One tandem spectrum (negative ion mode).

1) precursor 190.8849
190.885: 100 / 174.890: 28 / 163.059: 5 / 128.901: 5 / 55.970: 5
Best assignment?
Likely inorganic or metal-containing ion. Retention 12.6 min. Collision energy 37.

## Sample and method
Sample origin: Mus musculus
Acquired on: Thermo Q Exactive Plus Orbitrap
Run details: genotype: wild type; material: primary hepatocytes; treatment: 5 mM glutamine resupply after glutamine-free medium; time: 60 min after glutamine; chromatography: Other; HILICpak VT50 2D column (150 mm x 2.0 mm, 5 µm particle size, Shodex, Japan)
Data set: GLS2KO vs WT mouse hepatocytes
